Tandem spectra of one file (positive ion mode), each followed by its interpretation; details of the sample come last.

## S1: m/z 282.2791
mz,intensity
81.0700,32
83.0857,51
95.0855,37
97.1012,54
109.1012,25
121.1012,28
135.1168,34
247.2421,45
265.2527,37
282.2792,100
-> A weak lead: FA 18:1 amide, C18H35NO, [M+H]+. Confidence 0.64. Eluted at 11.3 min.
Peak assignments: 81.0700 = C6H9+; 83.0857 = C6H11+ (C12H25NO lost); 95.0855 = C7H11+ (C11H25NO lost); 97.1012 = C7H13+ (C11H23NO lost); 109.1012 = C8H13+ (C10H23NO lost); 121.1012 = C9H13+ (C9H23NO lost); 135.1168 = C10H15+ (C8H21NO lost); 247.2421 = C18H31+ (H2O + NH3 lost); 265.2527 = C18H33O+ (NH3 lost); 282.2792 = precursor

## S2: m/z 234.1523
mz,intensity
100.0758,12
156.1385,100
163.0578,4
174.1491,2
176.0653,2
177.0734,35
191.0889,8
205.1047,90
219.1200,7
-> Small ions: 156.1385 C9H18NO+, 100.0758 C5H10NO+. Eluted at 11.3 min.

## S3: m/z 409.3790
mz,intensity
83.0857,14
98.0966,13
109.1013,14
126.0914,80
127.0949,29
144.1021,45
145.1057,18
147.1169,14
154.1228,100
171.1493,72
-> Ion C25H49N2O2+, likely [M+H]+ of C25H48N2O2; structure open. A better scan would help confirm this. Confidence 0.88. Eluted at 11.3 min.
Peak assignments: 83.0857 = C6H11+; 98.0966 = C6H12N+; 109.1013 = C8H13+; 126.0914 = C7H12NO+; 144.1021 = C7H14NO2+; 147.1169 = C11H15+; 154.1228 = C9H16NO+; 171.1493 = C9H19N2O+

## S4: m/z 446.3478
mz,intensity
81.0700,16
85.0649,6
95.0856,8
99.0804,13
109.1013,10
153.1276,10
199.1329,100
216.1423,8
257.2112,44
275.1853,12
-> Ion C24H48NO6+, likely [M+NH4]+ of C24H44O6; structure open. Confidence 0.81. Eluted at 11.3 min.
Peak assignments: 81.0700 = C6H9+; 85.0649 = C5H9O+; 95.0856 = C7H11+; 99.0804 = C6H11O+; 109.1013 = C8H13+; 153.1276 = C10H17O+; 199.1329 = C11H19O3+; 257.2112 = C15H29O3+ (C9H19NO3 lost); 275.1853 = C14H27O5+ (C10H21NO lost)

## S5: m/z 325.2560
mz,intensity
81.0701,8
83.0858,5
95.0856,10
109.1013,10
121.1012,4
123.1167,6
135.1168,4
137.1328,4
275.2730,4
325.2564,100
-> Ion formula probably C20H37OS+. Confidence 0.53. Eluted at 11.3 min.
Peak assignments: 81.0701 = C6H9+; 83.0858 = C6H11+; 95.0856 = C7H11+; 109.1013 = C8H13+; 121.1012 = C9H13+; 123.1167 = C9H15+; 135.1168 = C10H15+ (C10H22OS lost); 137.1328 = C10H17+ (C10H20OS lost); 275.2730 = C20H35+ (H2OS lost); 325.2564 = precursor

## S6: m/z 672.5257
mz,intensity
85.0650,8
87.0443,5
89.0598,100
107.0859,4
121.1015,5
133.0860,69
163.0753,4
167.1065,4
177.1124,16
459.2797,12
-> Ion C34H74NO11+, likely [M+NH4]+ of C34H70O11; structure open. Likely class: Organooxygen compounds. Confidence 0.90. Eluted at 11.3 min.
Peak assignments: 85.0650 = C5H9O+; 87.0443 = C4H7O2+; 89.0598 = C4H9O2+; 121.1015 = C9H13+; 133.0860 = C6H13O3+; 163.0753 = C10H11O2+; 167.1065 = C10H15O2+; 177.1124 = C8H17O4+; 459.2797 = C20H43O11+
Candidates for C34H70O11 [M+NH4]+, with the chance of each: 28% CCCCCCCCCCCCCCOCCOCCOCCOCCOCCOCCOCCOCCOCCOCCO; 5% CCCCCCCCCCCCC(C)OCCOCCOCCOCCOCCOCCOCCOCCOCCOCCO (in silico); 67% not listed

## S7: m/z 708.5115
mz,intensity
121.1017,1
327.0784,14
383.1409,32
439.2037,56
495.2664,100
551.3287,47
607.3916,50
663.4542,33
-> Losses from the precursor: C2H7N to 663.4542. Formula candidates: C44H71NO4P+ (score 0.18, explains 100%). Eluted at 11.3 min.

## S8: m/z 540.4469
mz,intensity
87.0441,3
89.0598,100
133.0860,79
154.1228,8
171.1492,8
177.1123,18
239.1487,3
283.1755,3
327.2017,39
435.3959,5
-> [M+NH4]+ of C28H58O8; a weak lead is CCCCCCCCCCCCCCOCCOCCOCCOCCOCCOCCOCCO or something close to it. Likely class: Organooxygen compounds. Confidence 0.59. Eluted at 11.3 min.
Peak assignments: 154.1228 = C9H16NO+; 327.2017 = C14H31O8+
Candidates for C28H58O8 [M+NH4]+, with the chance of each: 59% CCCCCCCCCCCCCCOCCOCCOCCOCCOCCOCCOCCO; 41% not listed

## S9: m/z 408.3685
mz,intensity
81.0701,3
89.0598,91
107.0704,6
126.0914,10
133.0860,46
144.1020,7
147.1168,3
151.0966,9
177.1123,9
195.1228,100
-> [M+NH4]+ of C22H46O5; a weak lead is 2-[2-[2-(2-tetradecoxyethoxy)ethoxy]ethoxy]ethanol, CCCCCCCCCCCCCCOCCOCCOCCOCCO or something close to it. Confidence 0.63. Eluted at 11.3 min.
Peak assignments: 107.0704 = C4H11O3+; 151.0966 = C6H15O4+; 195.1228 = C8H19O5+
Candidates for C22H46O5 [M+NH4]+, with the chance of each: 63% 2-[2-[2-(2-tetradecoxyethoxy)ethoxy]ethoxy]ethanol, CCCCCCCCCCCCCCOCCOCCOCCOCCO; 37% not listed

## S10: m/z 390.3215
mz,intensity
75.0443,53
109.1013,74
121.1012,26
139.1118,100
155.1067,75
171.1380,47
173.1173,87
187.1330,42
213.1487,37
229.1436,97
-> Ion formula probably C21H44NO5+. Confidence 0.67. Eluted at 11.4 min.
Peak assignments: 75.0443 = C3H7O2+; 109.1013 = C8H13+; 121.1012 = C9H13+; 139.1118 = C9H15O+; 155.1067 = C9H15O2+; 171.1380 = C10H19O2+; 173.1173 = C9H17O3+; 187.1330 = C10H19O3+; 213.1487 = C12H21O3+ (C9H23NO2 lost)

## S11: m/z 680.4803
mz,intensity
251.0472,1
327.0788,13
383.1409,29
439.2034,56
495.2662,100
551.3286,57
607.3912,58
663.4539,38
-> Likely Tris(2,4-di-tert-butylphenyl)phosphate, CC(C)(C)c1ccc(OP(=O)(Oc2ccc(C(C)(C)C)cc2C(C)(C)C)Oc2ccc(C(C)(C)C)cc2C(C)(C)C)c(C(C)(C)C)c1 (C42H63O4P, [M+NH4]+). Likely class: Organic phosphoric acids and derivatives. Confidence 0.84. Eluted at 11.4 min.
Peak assignments: 327.0788 = C18H16O4P+; 383.1409 = C22H24O4P+; 439.2034 = C26H32O4P+; 495.2662 = C30H40O4P+ (C12H27N lost); 551.3286 = C34H48O4P+ (C8H19N lost); 607.3912 = C38H56O4P+ (C4H11N lost); 663.4539 = C42H64O4P+ (NH3 lost)
Candidates for C42H63O4P [M+NH4]+, with the chance of each: 84% Tris(2,4-di-tert-butylphenyl)phosphate, CC(C)(C)c1ccc(OP(=O)(Oc2ccc(C(C)(C)C)cc2C(C)(C)C)Oc2ccc(C(C)(C)C)cc2C(C)(C)C)c(C(C)(C)C)c1; 16% not listed

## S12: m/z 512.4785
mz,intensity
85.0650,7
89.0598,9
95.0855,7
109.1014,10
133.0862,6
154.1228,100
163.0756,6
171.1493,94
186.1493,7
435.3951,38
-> Formula candidates: C30H62N3O3+ (score 0.55, explains 94%). If right, neutral C30H61N3O3, [M+H]+. Assuming C30H62N3O3+: fragments: 435.3951 C27H51N2O2+, 186.1493 C10H20NO2+, 171.1493 C9H19N2O+, 163.0756 C10H11O2+, 154.1228 C9H16NO+, 109.1014 C8H13+, 95.0855 C7H11+, 85.0650 C5H9O+. Eluted at 11.4 min.

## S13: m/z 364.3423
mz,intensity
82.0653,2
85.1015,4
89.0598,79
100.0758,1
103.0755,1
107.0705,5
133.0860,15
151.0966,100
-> [M+NH4]+ of C20H42O4; a weak lead is 2-[2-(2-tetradecoxyethoxy)ethoxy]ethanol, CCCCCCCCCCCCCCOCCOCCOCCO or something close to it. Likely class: Organooxygen compounds. Confidence 0.60. Eluted at 11.4 min.
Peak assignments: 107.0705 = C4H11O3+; 151.0966 = C6H15O4+
Candidates for C20H42O4 [M+NH4]+, with the chance of each: 60% 2-[2-(2-tetradecoxyethoxy)ethoxy]ethanol, CCCCCCCCCCCCCCOCCOCCOCCO; 40% not listed

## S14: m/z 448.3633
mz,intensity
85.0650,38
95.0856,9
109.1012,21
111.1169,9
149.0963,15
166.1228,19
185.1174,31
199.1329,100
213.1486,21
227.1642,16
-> Ion formula probably C24H50NO6+. A better scan would help confirm this. Confidence 0.87. Eluted at 11.4 min.
Peak assignments: 85.0650 = C5H9O+; 95.0856 = C7H11+; 109.1012 = C8H13+; 111.1169 = C8H15+; 149.0963 = C10H13O+; 166.1228 = C10H16NO+; 185.1174 = C10H17O3+; 199.1329 = C11H19O3+; 213.1486 = C12H21O3+; 227.1642 = C13H23O3+

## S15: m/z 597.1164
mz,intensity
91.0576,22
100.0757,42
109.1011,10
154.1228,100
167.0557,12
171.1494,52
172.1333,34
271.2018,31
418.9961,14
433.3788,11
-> Reads as siloxane background ion. A better scan would help confirm this. Confidence 0.93. Eluted at 11.4 min.

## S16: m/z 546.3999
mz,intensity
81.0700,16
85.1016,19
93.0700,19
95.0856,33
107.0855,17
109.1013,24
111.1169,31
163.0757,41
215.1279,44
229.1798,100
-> Ion formula probably C29H56NO8+. Eluted at 11.4 min.
Peak assignments: 81.0700 = C6H9+; 85.1016 = C6H13+; 93.0700 = C7H9+; 95.0856 = C7H11+; 107.0855 = C8H11+; 109.1013 = C8H13+; 111.1169 = C8H15+; 163.0757 = C10H11O2+; 215.1279 = C11H19O4+; 229.1798 = C13H25O3+

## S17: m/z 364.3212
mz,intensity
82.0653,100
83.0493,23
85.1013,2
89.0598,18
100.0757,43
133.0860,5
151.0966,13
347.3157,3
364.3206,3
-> Composition C23H42NO2+; not identified further. A better scan would help confirm this. Confidence 0.97. Eluted at 11.4 min.
Peak assignments: 82.0653 = C5H8N+; 83.0493 = C5H7O+; 100.0757 = C5H10NO+; 364.3206 = precursor

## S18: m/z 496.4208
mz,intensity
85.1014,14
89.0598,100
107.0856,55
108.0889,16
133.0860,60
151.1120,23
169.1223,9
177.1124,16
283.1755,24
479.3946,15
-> Ion C26H58NO7+, likely [M+NH4]+ of C26H54O7; structure open. Confidence 0.74. Eluted at 11.4 min.
Peak assignments: 85.1014 = C6H13+; 107.0856 = C8H11+; 151.1120 = C10H15O+; 169.1223 = C10H17O2+; 283.1755 = C12H27O7+; 479.3946 = C26H55O7+ (NH3 lost)
Candidates for C26H54O7 [M+NH4]+, with the chance of each: 38% 3,6,9,12,15,18-Hexaoxadotriacontan-1-ol, CCCCCCCCCCCCCCOCCOCCOCCOCCOCCOCCO; 62% not listed

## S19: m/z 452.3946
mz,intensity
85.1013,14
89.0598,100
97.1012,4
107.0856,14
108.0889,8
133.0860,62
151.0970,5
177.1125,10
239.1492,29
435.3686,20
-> [M+NH4]+ of C24H50O6; a weak lead is CCCCCCCCCCCCCCOCCOCCOCCOCCOCCO or something close to it. Likely class: Organooxygen compounds. Confidence 0.52. Eluted at 11.4 min.
Peak assignments: 85.1013 = C6H13+; 97.1012 = C7H13+; 107.0856 = C8H11+; 151.0970 = C6H15O4+; 239.1492 = C10H23O6+; 435.3686 = C24H51O6+ (NH3 lost)
Candidates for C24H50O6 [M+NH4]+, with the chance of each: 22% CCCCCCCCCCCCCCOCCOCCOCCOCCOCCO; 78% not listed

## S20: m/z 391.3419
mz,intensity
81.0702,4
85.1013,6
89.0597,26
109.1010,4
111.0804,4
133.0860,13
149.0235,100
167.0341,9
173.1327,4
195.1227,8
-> Composition C22H47O5+; not identified further. Eluted at 11.5 min.

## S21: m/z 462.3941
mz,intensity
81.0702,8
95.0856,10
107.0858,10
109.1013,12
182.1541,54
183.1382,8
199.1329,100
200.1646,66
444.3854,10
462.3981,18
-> A weak lead: Cer 29:4;O2, C29H51NO3, [M+H]+. Confidence 0.52. Eluted at 11.5 min.
Peak assignments: 81.0702 = C6H9+; 95.0856 = C7H11+; 107.0858 = C8H11+; 109.1013 = C8H13+; 182.1541 = C11H20NO+; 183.1382 = C11H19O2+; 199.1329 = C11H19O3+; 200.1646 = C11H22NO2+; 462.3981 = precursor

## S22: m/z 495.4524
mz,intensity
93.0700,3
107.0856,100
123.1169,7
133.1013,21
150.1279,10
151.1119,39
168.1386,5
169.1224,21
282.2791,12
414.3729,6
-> Ion formula probably C30H59N2O3+. This ion alone may not settle the call. Confidence 0.83. Eluted at 11.5 min.
Peak assignments: 107.0856 = C8H11+; 123.1169 = C9H15+; 133.1013 = C10H13+; 150.1279 = C10H16N+; 151.1119 = C10H15O+; 168.1386 = C10H18NO+; 169.1224 = C10H17O2+; 282.2791 = C18H36NO+; 414.3729 = C28H48NO+ (C2H11NO2 lost)

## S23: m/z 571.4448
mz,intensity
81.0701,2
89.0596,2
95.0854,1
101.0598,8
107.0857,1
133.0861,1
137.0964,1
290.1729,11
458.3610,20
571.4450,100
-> Small ions: 137.0964 C9H13O+, 133.0861 C6H13O3+, 107.0857 C8H11+, 101.0598 C5H9O2+, 95.0854 C7H11+, 89.0596 C4H9O2+, 81.0701 C6H9+. Eluted at 11.5 min.

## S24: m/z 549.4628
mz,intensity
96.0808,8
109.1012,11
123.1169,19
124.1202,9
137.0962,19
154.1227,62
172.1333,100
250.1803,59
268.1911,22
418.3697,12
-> Formula candidates: C33H61N2O4+ (score 0.77, explains 85%). Assuming C33H61N2O4+: peaks explained: 268.1911 C15H26NO3+, 250.1803 C15H24NO2+, 172.1333 C9H18NO2+, 154.1227 C9H16NO+, 137.0962 C9H13O+, 123.1169 C9H15+, 109.1012 C8H13+, 96.0808 C6H10N+. Eluted at 11.5 min.

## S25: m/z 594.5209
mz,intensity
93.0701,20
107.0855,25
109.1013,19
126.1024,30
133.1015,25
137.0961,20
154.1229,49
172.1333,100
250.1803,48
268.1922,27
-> Small ions: 172.1333 C9H18NO2+, 154.1229 C9H16NO+, 137.0961 C9H13O+, 133.1015 C10H13+, 126.1024 C6H12N3+, 109.1013 C8H13+, 107.0855 C8H11+, 93.0701 C7H9+. Formula candidates: C35H68N3O4+ (score 0.27, explains 94%). Eluted at 11.5 min.

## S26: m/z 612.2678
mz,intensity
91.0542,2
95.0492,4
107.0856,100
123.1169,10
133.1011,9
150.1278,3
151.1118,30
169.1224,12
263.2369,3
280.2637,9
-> Small ions: 169.1224 C10H17O2+, 151.1118 C10H15O+, 133.1011 C10H13+, 123.1169 C9H15+, 107.0856 C8H11+. Eluted at 11.5 min.

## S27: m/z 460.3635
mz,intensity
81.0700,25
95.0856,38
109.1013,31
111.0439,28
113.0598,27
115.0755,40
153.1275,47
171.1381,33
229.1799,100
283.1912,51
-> Ion formula probably C25H50NO6+. Confidence 0.52. Eluted at 11.5 min.
Peak assignments: 81.0700 = C6H9+; 95.0856 = C7H11+; 109.1013 = C8H13+; 111.0439 = C6H7O2+; 113.0598 = C6H9O2+; 115.0755 = C6H11O2+; 153.1275 = C10H17O+; 171.1381 = C10H19O2+; 229.1799 = C13H25O3+

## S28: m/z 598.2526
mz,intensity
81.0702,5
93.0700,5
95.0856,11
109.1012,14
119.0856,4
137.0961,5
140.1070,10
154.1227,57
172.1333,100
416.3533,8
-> Small ions: 172.1333 C9H18NO2+, 154.1227 C9H16NO+, 140.1070 C8H14NO+, 137.0961 C9H13O+, 109.1012 C8H13+, 95.0856 C7H11+. Formula candidates: C25H44NO13S+ (score 0.18, explains 92%). Eluted at 11.6 min.

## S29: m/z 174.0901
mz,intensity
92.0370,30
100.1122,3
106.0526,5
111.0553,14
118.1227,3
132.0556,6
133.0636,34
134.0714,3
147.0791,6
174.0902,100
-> Losses from the precursor: HCN to 147.0791. Small ions: 134.0714 C7H8N3+, 132.0556 C7H6N3+, 100.1122 C6H14N+. Eluted at 11.6 min.

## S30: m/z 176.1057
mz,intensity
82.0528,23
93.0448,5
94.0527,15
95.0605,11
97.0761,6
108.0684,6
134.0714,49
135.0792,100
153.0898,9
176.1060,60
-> Small ions: 134.0714 C7H8N3+. Eluted at 11.6 min.

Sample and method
Source given for the study: environmental samples
MS platform: Q Exactive
Study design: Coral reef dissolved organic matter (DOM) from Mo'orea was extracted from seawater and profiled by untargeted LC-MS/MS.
Method: Q Exactive LC-MS/MS, PPL extract
Material: seawater DOM (PPL extract)
Setting: coral reef, Mo'orea
Dataset: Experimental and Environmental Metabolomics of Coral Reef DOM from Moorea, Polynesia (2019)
